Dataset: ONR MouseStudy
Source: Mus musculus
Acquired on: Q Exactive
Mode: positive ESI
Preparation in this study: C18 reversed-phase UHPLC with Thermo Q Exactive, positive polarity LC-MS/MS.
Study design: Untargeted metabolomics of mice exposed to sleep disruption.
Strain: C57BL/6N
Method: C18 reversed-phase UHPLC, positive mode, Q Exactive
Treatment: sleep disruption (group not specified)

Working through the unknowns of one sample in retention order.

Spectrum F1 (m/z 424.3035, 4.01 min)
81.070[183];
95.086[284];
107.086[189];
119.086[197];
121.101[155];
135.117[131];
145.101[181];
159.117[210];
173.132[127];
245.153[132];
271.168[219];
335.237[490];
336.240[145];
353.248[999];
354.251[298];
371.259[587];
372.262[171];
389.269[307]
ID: Likely CC(CCC(=O)O)C1CCC2C3C(=O)C(O)C4CC(O)CCC4(C)C3CCC12C or a close isomer (C24H38O5, [M+NH4]+). Class: Steroids and steroid derivatives. Confidence 0.71.
Candidates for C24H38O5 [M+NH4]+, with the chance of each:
  CC(CCC(=O)O)C1CCC2C3C(=O)C(O)C4CC(O)CCC4(C)C3CCC12C, p=14%
  not listed, p=86%

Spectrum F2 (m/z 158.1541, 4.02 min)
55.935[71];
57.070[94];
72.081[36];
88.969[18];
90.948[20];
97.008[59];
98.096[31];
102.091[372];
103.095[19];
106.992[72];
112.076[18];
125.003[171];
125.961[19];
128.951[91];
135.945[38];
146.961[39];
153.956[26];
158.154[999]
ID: Ion C9H20NO+, likely [M+H]+ of C9H19NO; structure open.

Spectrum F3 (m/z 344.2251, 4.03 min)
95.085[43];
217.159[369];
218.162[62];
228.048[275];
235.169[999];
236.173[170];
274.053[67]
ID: Tentative formulas, best first: C18H34NO3S+ (68% of fragment height).

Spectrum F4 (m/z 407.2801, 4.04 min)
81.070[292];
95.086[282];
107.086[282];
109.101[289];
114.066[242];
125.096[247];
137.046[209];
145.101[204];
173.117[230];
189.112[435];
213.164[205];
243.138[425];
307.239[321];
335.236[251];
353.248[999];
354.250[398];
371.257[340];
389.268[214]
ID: Likely 3-alpha-7-beta-12-keto, CC(CCC(=O)O)C1CCC2C3C(O)CC4CC(O)CCC4(C)C3CC(=O)C12C or a close isomer (C24H38O5, [M+H]+). Class: Steroids and steroid derivatives. Confidence 0.79.
Candidates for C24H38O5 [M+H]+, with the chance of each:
  3-alpha-7-beta-12-keto, CC(CCC(=O)O)C1CCC2C3C(O)CC4CC(O)CCC4(C)C3CC(=O)C12C, p=48%
  3alpha,12beta-Dihydroxy-11-oxo-5beta-cholan-24-oic Acid, CC(CCC(=O)O)C1CCC2C3CCC4CC(O)CCC4(C)C3C(=O)C(O)C12C, p=13%
  3alpha,9alpha-Dihydroxy-11-oxo-5beta-cholan-24-oic Acid, CC(CCC(=O)O)C1CCC2C3CCC4CC(O)CCC4(C)C3(O)C(=O)CC12C, p=6%
  CC(CCC(=O)O)C1CC(=O)C2C3CCC4CC(O)CCC4(C)C3CC(O)C12C, p=6%
  not listed, p=27%

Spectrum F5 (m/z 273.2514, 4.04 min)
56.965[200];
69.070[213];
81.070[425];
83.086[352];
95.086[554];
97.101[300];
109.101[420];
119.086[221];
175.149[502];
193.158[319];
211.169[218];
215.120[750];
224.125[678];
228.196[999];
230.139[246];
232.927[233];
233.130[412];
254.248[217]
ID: By mass alone: 69.070 C5H9+.

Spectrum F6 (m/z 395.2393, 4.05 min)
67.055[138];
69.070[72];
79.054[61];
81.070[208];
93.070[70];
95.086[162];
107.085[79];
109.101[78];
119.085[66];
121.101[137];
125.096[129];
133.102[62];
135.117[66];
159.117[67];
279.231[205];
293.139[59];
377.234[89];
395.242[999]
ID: Ion C20H36NaO6+, likely [M+Na]+ of C20H36O6; structure open. Confidence 0.77.

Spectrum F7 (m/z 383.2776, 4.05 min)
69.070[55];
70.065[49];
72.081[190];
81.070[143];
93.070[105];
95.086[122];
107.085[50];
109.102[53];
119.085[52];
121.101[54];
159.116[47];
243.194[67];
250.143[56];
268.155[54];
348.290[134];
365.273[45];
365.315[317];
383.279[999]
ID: By mass alone: 95.086 C7H11+, 93.070 C7H9+, 81.070 C6H9+, 72.081 C4H10N+, 69.070 C5H9+.

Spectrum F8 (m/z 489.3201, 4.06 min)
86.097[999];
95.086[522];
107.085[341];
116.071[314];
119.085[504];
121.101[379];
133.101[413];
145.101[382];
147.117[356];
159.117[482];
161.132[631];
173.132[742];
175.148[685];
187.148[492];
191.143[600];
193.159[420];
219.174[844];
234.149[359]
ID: By mass alone: 173.132 C13H17+, 161.132 C12H17+, 119.085 C9H11+, 95.086 C7H11+, 86.097 C5H12N+.

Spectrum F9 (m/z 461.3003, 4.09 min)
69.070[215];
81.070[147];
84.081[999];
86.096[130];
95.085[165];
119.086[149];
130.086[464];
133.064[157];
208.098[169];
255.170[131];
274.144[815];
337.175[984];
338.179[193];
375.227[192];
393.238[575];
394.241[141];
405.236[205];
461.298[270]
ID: Ion C26H41N2O5+, likely [M+H]+ of C26H40N2O5; structure open. Confidence 0.88.

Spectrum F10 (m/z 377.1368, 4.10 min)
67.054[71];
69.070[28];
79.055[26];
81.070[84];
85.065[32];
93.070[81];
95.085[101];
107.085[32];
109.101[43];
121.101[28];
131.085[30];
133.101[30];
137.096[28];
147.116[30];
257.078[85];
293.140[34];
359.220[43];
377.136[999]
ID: Ion C21H22NaO5+, likely [M+Na]+ of C21H22O5; structure open. This scan alone may not settle the call. Confidence 0.71.

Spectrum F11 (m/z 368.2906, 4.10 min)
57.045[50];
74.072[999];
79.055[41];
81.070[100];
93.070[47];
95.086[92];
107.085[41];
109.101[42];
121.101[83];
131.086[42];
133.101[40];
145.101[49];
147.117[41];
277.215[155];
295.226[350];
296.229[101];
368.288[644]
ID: Tentative formulas, best first: C20H38N3O3+ (95% of fragment height). By mass alone: 121.101 C9H13+, 95.086 C7H11+, 81.070 C6H9+, 74.072 C2H8N3+.

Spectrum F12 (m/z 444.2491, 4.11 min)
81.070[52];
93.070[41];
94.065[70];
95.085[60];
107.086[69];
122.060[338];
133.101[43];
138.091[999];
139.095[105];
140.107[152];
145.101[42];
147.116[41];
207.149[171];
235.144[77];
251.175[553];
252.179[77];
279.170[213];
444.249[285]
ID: Tentative formulas, best first: C24H34N3O5+ (95% of fragment height). By mass alone: 107.086 C8H11+, 95.085 C7H11+, 94.065 C6H8N+, 81.070 C6H9+.

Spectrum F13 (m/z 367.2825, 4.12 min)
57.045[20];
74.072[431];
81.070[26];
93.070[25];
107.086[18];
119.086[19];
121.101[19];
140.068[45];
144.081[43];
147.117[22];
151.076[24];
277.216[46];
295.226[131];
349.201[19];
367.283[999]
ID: Ion formula probably C22H39O4+. This spectrum alone may not be enough to confirm it. Confidence 0.65.

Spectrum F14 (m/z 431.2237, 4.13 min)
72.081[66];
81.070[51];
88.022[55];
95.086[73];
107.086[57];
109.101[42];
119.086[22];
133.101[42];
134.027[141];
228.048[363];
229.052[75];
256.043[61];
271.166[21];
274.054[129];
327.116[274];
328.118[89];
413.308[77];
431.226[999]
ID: By mass alone: 109.101 C8H13+, 107.086 C8H11+, 95.086 C7H11+, 81.070 C6H9+, 72.081 C4H10N+.

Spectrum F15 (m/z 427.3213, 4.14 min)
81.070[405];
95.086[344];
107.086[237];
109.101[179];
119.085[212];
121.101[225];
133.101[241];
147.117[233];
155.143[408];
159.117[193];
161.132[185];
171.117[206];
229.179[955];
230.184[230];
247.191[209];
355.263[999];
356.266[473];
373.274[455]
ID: Ion formula probably C28H43O3+. Confidence 0.79.

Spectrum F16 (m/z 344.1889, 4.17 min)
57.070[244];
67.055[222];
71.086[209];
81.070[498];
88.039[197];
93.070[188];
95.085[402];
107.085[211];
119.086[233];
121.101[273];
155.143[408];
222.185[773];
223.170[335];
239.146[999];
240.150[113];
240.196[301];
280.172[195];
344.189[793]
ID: Ion C17H30NO4S+, likely [M+H]+ of C17H29NO4S; structure open. Confidence 0.75.

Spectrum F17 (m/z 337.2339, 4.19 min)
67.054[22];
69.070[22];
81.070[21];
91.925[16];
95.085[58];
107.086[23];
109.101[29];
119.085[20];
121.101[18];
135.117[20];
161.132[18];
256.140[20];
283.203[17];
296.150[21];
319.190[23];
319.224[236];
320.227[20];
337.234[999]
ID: Ion formula probably C18H34NaO4+. Confidence 0.80.

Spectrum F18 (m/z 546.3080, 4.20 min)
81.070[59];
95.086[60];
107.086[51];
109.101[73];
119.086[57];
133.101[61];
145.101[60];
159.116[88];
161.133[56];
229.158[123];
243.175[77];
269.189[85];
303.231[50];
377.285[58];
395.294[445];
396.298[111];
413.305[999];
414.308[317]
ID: Ion formula probably C27H48NO8S+.

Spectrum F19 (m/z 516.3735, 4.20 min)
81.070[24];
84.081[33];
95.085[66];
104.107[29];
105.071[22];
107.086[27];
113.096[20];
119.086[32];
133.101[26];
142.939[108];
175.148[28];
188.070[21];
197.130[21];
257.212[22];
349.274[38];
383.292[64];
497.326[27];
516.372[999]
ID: By mass alone: 119.086 C9H11+, 107.086 C8H11+, 104.107 C5H14NO+, 95.085 C7H11+, 84.081 C5H10N+.

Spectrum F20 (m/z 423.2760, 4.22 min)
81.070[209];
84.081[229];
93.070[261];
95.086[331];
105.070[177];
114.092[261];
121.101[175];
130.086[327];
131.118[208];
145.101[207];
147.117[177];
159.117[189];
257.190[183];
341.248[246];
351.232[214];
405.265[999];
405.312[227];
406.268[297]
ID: Tentative formulas, best first: C25H35N4O2+ (90% of fragment height). Precursor loses H2O to 405.265. By mass alone: 145.101 C11H13+, 95.086 C7H11+, 93.070 C7H9+, 84.081 C5H10N+, 81.070 C6H9+.

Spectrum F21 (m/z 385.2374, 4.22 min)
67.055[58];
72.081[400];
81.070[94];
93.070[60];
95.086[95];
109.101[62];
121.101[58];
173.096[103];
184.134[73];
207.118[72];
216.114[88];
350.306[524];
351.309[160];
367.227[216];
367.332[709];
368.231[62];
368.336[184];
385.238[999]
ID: Precursor loses H2O to 367.227. By mass alone: 109.101 C8H13+, 95.086 C7H11+, 93.070 C7H9+, 81.070 C6H9+, 72.081 C4H10N+.

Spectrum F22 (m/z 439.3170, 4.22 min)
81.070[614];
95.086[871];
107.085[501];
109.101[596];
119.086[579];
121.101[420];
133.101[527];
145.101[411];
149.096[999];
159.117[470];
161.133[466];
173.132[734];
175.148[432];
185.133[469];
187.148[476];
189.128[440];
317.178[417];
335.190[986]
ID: By mass alone: 133.101 C10H13+, 119.086 C9H11+, 109.101 C8H13+, 95.086 C7H11+, 81.070 C6H9+.

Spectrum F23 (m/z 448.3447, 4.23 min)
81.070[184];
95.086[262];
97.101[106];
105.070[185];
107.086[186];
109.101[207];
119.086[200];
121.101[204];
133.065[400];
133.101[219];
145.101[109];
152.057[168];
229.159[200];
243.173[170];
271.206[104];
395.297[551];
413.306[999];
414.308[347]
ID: Tentatively CC(CCCC(C)C1CCC2C3C(O)CC4=CC(=O)CCC4(C)C3CCC12C)C(=O)O or a related isomer (C27H42O4, [M+NH4]+). Class: Steroids and steroid derivatives. Confidence 0.57.
Candidates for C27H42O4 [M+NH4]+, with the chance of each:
  CC(CCCC(C)C1CCC2C3C(O)CC4=CC(=O)CCC4(C)C3CCC12C)C(=O)O, p=27%
  not listed, p=73%

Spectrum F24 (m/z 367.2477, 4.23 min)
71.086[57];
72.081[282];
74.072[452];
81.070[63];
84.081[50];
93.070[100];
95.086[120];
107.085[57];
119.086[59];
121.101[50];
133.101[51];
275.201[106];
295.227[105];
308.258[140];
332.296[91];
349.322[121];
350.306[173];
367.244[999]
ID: By mass alone: 95.086 C7H11+, 93.070 C7H9+, 81.070 C6H9+, 74.072 C2H8N3+, 72.081 C4H10N+.

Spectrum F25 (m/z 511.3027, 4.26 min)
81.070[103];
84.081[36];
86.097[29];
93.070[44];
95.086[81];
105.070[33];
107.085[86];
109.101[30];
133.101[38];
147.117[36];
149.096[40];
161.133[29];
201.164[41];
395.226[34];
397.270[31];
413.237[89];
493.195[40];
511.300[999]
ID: By mass alone: 133.101 C10H13+, 107.085 C8H11+, 95.086 C7H11+, 93.070 C7H9+, 81.070 C6H9+.
